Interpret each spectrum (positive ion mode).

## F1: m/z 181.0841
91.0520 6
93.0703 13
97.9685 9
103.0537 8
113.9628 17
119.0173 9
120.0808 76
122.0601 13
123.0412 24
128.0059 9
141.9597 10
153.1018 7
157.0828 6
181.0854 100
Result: Low-mass fragments fit 122.0601 C7H8NO+. Formula: undetermined. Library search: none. RT = 157 s

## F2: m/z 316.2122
84.0807 8 C5H10N+
85.0631 5
99.0446 9 C5H7O2+
102.0914 5 C5H12NO+
105.0337 20 C7H5O+
115.0394 9 C5H7O3+
149.0604 88 C9H9O2+ (loss of C7H21NO3)
150.0631 9
159.0655 16 C7H11O4+ (loss of C9H19NO)
176.0930 13
216.1244 36
217.1258 7
260.1517 7
316.2131 100 precursor
Result: Tentative composition C16H30NO5+. A better scan would help confirm this. RT = 157 s

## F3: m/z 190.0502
83.0166 3
101.0608 3
105.0328 4 C7H5O+ (loss of C3H3NO2)
116.0505 14
121.9517 2
129.0674 3
144.0444 41 C9H6NO+ (loss of CH2O2)
145.0486 5
146.0500 2
158.0516 2
162.0292 2
162.0553 67 C9H8NO2+ (loss of CO)
163.0568 6
190.0506 100 precursor
Result: Likely formula C10H7NO3 ([M+H]+, ion C10H8NO3+). A better scan would help confirm this. RT = 157 s.
Structure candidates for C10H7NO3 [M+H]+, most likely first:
8-hydroxy-2-quinolinecarboxylic acid, O=C(O)c1ccc2cccc(O)c2n1 13%
Kynurenic acid, O=C(O)c1cc(=O)c2ccccc2[nH]1 9%
not listed 78%

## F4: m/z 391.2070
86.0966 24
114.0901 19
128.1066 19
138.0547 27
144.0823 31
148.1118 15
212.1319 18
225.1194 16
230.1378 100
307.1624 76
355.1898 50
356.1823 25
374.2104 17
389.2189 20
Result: Tentative composition C17H31N2O8+. A better scan would help confirm this. RT = 158 s

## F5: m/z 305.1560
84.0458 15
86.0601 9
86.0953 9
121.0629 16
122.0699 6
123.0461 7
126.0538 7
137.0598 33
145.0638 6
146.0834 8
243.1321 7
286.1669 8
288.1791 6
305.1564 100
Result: Low-mass fragments fit 137.0598 C8H9O2+, 86.0601 C4H8NO+. Formula: undetermined. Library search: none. RT = 158 s

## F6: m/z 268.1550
79.0518 5
105.0700 31 C8H9+ (loss of C6H13NO4)
106.0686 4
121.0665 4
123.0795 6 C8H11O+ (loss of C6H11NO3)
134.0941 4
164.1052 4
183.0748 3
185.0836 4
232.1345 7
250.1431 100 C14H20NO3+ (loss of H2O)
251.1501 20
252.1471 4
268.1555 10 precursor
Result: Likely formula C14H21NO4 ([M+H]+, ion C14H22NO4+). RT = 159 s.
Structure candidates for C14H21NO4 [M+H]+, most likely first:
CC1OC(O)C(NCCc2ccccc2)C(O)C1O (in silico) 11%
2-methyl-6-(2-phenylethylamino)oxane-3,4,5-triol, CC1OC(NCCc2ccccc2)C(O)C(O)C1O 5%
not listed 84%

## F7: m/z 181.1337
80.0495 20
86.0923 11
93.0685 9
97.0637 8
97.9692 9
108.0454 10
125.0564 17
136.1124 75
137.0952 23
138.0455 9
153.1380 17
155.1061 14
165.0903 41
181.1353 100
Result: Neutral losses: CO to 153.1380, CH3NO to 136.1124. Low-mass fragments fit 136.1124 C9H14N+, 80.0495 C5H6N+. Formula: undetermined. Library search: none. RT = 159 s

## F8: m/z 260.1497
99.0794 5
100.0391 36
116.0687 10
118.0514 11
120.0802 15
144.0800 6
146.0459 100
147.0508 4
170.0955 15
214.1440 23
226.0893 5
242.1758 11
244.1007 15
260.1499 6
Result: Composition C12H22NO5+; not identified further. A better scan would help confirm this. RT = 162 s

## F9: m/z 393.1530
201.0635 7
202.0713 9 C8H12NO5+ (loss of C8H9N5O)
216.0879 100 C10H10N5O+ (loss of C6H11NO5)
218.1019 7 C9H16NO5+ (loss of C7H5N5O)
225.0650 16 C13H9N2O2+ (loss of C3H12N4O4)
226.0715 8
230.1040 9 C11H12N5O+ (loss of C5H9NO5)
240.0902 32 C14H12N2O2+•
246.1012 11
300.1104 54
301.1097 8
361.1248 7 C15H17N6O5+ (loss of CH4O)
375.1453 9
393.1539 38 precursor
Result: [M+H]+ of C16H20N6O6; best candidate, uncertain: COC(=O)NC(C(=O)OC)C(O)Cc1c(C)nc2n(C)c3nc[nH]c3c(=O)n12. RT = 162 s.
Structure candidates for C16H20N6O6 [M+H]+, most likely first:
COC(=O)NC(C(=O)OC)C(O)Cc1c(C)nc2n(C)c3nc[nH]c3c(=O)n12 63%
COC(=O)NC(CC(O)c1c(C)nc2n(C)c3nc[nH]c3c(=O)n12)C(=O)OC (in silico) 3%
not listed 34%

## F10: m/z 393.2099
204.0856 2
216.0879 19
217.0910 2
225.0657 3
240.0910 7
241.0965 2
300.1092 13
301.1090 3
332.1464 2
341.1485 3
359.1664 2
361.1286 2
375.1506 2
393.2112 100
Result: Tentative composition C16H34NaO9+. Another ion of the same compound would help confirm this. RT = 163 s

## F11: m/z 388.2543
86.0948 18
89.0591 100 C4H9O2+
91.0551 13 C7H7+
95.0838 20
121.0640 72 C8H9O+
133.0859 70 C6H13O3+
177.1116 53 C8H17O4+
207.0967 12
207.1355 19
268.1561 12
368.2108 15
371.2228 38
372.2345 14
386.2285 55
Result: [M+NH4]+ of C16H34O9, probably Octaethylene glycol, OCCOCCOCCOCCOCCOCCOCCOCCO. RT = 163 s.
Structure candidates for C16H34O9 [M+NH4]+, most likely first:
Octaethylene glycol, OCCOCCOCCOCCOCCOCCOCCOCCO 80%
not listed 20%

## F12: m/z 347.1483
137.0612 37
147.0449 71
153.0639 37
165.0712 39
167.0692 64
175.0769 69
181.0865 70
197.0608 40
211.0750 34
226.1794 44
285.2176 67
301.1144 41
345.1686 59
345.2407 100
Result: Formula: undetermined. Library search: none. RT = 163 s

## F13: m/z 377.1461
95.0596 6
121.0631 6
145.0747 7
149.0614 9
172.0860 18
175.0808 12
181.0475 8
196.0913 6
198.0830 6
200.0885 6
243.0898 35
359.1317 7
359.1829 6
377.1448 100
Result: [M+H]+ of C17H20N4O6; best candidate, uncertain: Riboflavin, Cc1cc2nc3c(=O)[nH]c(=O)nc-3n(CC(O)C(O)C(O)CO)c2cc1C. RT = 163 s

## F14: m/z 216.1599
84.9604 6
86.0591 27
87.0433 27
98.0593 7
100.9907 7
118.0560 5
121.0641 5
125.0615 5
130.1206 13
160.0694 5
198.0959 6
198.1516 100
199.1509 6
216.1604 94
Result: Composition C11H22NO3+; not identified further. A better scan would help confirm this. RT = 164 s

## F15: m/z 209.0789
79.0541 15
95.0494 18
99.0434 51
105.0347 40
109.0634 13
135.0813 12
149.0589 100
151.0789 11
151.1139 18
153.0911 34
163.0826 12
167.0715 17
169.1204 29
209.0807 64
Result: Low-mass fragments fit 153.0911 C9H13O2+, 95.0494 C6H7O+, 79.0541 C6H7+. Formula: undetermined. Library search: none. RT = 165 s

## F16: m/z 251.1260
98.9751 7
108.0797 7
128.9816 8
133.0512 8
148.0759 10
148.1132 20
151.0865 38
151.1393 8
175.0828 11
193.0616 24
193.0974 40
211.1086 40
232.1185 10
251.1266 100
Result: Low-mass fragments fit 133.0512 C6H5N4+. Formula: undetermined. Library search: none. RT = 166 s

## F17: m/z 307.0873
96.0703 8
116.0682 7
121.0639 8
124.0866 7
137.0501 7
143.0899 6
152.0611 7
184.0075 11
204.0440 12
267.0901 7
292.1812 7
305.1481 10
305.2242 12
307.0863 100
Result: Tentative composition C13H15N4O3S+. A better scan would help confirm this. RT = 166 s

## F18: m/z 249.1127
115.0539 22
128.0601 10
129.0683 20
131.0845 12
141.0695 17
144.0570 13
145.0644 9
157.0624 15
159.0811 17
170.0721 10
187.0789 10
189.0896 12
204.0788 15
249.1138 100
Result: Low-mass fragments fit 145.0644 C10H9O+, 141.0695 C11H9+, 115.0539 C9H7+. Formula: undetermined. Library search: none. RT = 167 s

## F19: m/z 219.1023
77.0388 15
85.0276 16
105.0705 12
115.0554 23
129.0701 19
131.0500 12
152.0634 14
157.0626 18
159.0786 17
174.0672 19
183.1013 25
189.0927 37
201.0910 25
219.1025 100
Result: Tentative composition C13H15O3+. RT = 168 s

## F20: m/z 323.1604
81.0701 7 C6H9+
95.0602 6 C5H7N2+
122.0727 6
124.0752 35 C7H10NO+ (loss of C9H13NO4)
136.0758 50 C8H10NO+ (loss of C8H13NO4)
164.0710 100 C9H10NO2+ (loss of C7H13NO3)
165.0753 12
182.0801 63
183.0879 15
221.1645 8 C13H21N2O+ (loss of C3H2O4)
253.1564 7
265.1546 7 C14H21N2O3+ (loss of C2H2O2)
307.2036 8
321.1241 7
Result: Tentative composition C16H23N2O5+. RT = 169 s

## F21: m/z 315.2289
84.0808 21 C5H10N+
86.0956 10 C5H12N+
98.0958 50 C6H12N+
105.0327 19 C7H5O+
126.0923 12 C7H12NO+ (loss of C9H19NO3)
128.1026 6
142.0824 4
149.0601 65 C9H9O2+ (loss of C7H22N2O2)
150.0637 10
157.1331 15 C8H17N2O+ (loss of C8H14O3)
201.1243 100 C9H17N2O3+ (loss of C7H14O)
202.1258 13
269.2256 8
315.2296 26 precursor
Result: Tentative composition C16H31N2O4+. RT = 170 s

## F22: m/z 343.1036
105.0334 12 C7H5O+
121.0634 6
122.0366 8
133.0644 11 C9H9O+
137.0596 64 C8H9O2+
140.0453 9
153.0559 9
163.0761 41 C10H11O2+ (loss of C5H8O7)
181.0503 100 C9H9O4+ (loss of C6H10O5)
182.0534 15
199.0622 7
297.1138 14
325.0906 10
341.1974 8
Result: [M+H-H2O]+ of C15H20O10; a weak lead is COc1cc(C(=O)OCC2OC(O)C(O)C(O)C2O)cc(OC)c1O or something close to it. RT = 171 s.
Structure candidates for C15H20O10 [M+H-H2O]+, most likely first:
COc1cc(C(=O)OCC2OC(O)C(O)C(O)C2O)cc(OC)c1O 31%
Benzoic acid + 1O, 2MeO, O-Hex, COc1cc(C(=O)OC2OC(CO)C(O)C(O)C2O)cc(OC)c1O 9%
Glucosyringic acid, COc1cc(C(=O)O)cc(OC)c1OC1OC(CO)C(O)C(O)C1O 7%
COc1cc(C(=O)OC2C(O)OC(CO)C(O)C2O)cc(OC)c1O 3%
not listed 50%

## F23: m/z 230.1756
96.0182 4
107.0854 5 C8H11+ (loss of C4H13NO3)
109.0624 4
112.1087 4
128.0662 5
142.0898 4
143.0862 4
165.0908 6
166.1596 7 C11H20N+ (loss of CH2O2 + H2O)
183.1018 6
184.1694 100 C11H22NO+ (loss of CH2O2)
185.1722 14
212.1622 7
230.1763 30 precursor
Result: Likely formula C12H23NO3 ([M+H]+, ion C12H24NO3+). Class: Carboxylic acids and derivatives. RT = 171 s

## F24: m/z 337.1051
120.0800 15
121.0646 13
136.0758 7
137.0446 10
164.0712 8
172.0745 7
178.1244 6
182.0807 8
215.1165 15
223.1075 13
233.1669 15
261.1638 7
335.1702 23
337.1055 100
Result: Low-mass fragments fit 136.0758 C8H10NO+, 121.0646 C8H9O+. Formula: undetermined. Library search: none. RT = 171 s

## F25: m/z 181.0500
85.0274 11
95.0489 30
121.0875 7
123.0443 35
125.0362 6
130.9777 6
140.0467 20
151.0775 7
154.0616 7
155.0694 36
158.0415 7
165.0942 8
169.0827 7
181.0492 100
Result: Composition C9H9O4+; not identified further. RT = 172 s

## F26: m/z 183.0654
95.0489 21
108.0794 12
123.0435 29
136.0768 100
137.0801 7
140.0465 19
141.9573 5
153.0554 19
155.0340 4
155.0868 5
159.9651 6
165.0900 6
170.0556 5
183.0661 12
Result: Likely formula C9H10O4 ([M+H]+, ion C9H11O4+). Some main peaks are unassigned, so the spectrum may be mixed. RT = 173 s

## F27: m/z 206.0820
115.0527 54
117.0689 58 C9H9+ (loss of C2H3NO3)
118.0649 66 C8H8N+ (loss of C3H4O3)
130.0648 87 C9H8N+ (loss of C2H4O3)
132.0817 45 C9H10N+ (loss of C2H2O3)
143.0756 23
145.0653 85 C10H9O+ (loss of CH3NO2)
146.0624 41
160.0767 84 C10H10NO+ (loss of CH2O2)
170.0608 23 C11H8NO+ (loss of 2 H2O)
173.0593 94
188.0706 69 C11H10NO2+ (loss of H2O)
190.0647 50
206.0819 100 precursor
Result: Likely formula C11H11NO3 ([M+H]+, ion C11H12NO3+). A better scan would help confirm this. RT = 173 s.
Structure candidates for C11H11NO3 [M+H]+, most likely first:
Indolelactic acid, O=C(O)C(O)Cc1c[nH]c2ccccc12 32%
not listed 68%

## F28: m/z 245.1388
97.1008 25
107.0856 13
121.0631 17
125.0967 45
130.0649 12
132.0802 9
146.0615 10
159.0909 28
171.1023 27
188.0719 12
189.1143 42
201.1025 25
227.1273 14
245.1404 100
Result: Neutral losses: H2O to 227.1273. Low-mass fragments fit 130.0649 C9H8N+, 125.0967 C8H13O+, 107.0856 C8H11+, 97.1008 C7H13+. Formula: undetermined. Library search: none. RT = 174 s

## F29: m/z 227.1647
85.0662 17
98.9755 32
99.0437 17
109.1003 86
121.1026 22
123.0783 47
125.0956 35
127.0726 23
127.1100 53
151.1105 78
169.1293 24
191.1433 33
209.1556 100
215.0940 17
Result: Composition C13H23O3+; not identified further. RT = 175 s

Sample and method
Sample origin: Homo sapiens
Mass spectrometer: maXis
Study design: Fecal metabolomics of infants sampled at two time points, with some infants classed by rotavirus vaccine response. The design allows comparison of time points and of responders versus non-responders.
Extract: ethanol extraction
Recent antibiotic use: <1 month
Clinical group: rotavirus vaccine non-responder
Material: stool
Project: CMI - UVA Fecal Metabolomics 10.11.2018
Tags: CMI, GNPS, Fecal, Metabolomics
Accession: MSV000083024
